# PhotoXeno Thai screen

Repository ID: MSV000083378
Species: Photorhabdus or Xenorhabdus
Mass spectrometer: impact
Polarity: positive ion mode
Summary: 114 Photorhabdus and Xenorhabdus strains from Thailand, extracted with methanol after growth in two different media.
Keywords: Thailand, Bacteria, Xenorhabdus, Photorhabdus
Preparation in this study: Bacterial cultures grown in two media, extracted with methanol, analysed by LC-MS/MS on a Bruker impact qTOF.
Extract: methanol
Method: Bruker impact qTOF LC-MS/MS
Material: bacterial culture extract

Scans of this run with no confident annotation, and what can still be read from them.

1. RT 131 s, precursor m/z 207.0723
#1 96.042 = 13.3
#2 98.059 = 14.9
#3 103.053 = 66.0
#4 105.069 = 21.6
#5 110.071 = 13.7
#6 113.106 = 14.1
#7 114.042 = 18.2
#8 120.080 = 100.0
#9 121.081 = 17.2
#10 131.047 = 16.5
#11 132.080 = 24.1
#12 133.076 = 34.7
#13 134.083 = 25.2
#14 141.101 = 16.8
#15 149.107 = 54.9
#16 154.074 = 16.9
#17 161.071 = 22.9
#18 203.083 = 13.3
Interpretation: Ion formula probably C10H11N2O3+. (p = 0.71).
Annotated peaks: 98.059: C5H8NO+; 103.053: C8H7+; 105.069: C8H9+; 120.080: C8H10N+ (C2HNO3 lost); 131.047: C9H7O+ (CH4N2O2 lost); 132.080: C9H10N+ (CHNO3 lost); 133.076: C8H9N2+ (C2H2O3 lost); 161.071: C9H9N2O+ (CH2O2 lost)

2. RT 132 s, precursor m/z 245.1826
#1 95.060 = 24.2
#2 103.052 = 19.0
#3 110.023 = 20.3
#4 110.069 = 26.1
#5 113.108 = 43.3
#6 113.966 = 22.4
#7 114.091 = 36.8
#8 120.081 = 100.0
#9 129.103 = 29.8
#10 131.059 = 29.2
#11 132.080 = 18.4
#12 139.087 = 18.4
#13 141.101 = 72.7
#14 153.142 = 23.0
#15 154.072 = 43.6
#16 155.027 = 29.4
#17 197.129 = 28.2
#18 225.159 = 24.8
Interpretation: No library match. Candidate ion formulas, none certain: C12H25N2O3+ 0.15. Low-mass fragments fit 113.108 C6H13N2+.

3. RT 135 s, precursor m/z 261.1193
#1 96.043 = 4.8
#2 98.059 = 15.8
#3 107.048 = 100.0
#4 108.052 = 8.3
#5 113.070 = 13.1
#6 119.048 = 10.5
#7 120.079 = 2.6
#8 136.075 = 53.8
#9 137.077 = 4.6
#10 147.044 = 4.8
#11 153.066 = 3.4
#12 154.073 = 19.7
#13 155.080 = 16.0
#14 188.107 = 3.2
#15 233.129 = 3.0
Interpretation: Likely cyclo(tyrosyl-prolyl), O=C1NC(Cc2ccc(O)cc2)C(=O)N2CCCC12 or a close isomer (C14H16N2O3, [M+H]+). Class: Carboxylic acids and derivatives. (p = 0.87).
Annotated peaks: 96.043: C5H6NO+; 98.059: C5H8NO+; 107.048: C7H7O+; 113.070: C5H9N2O+; 119.048: C8H7O+; 136.075: C8H10NO+; 147.044: C9H7O2+; 155.080: C7H11N2O2+
Candidates for C14H16N2O3 [M+H]+, with the chance of each: cyclo(tyrosyl-prolyl), O=C1NC(Cc2ccc(O)cc2)C(=O)N2CCCC12 0.87; O=C1NC2CCCN(C2=O)C1Cc1ccc(O)cc1 0.04; not listed 0.09
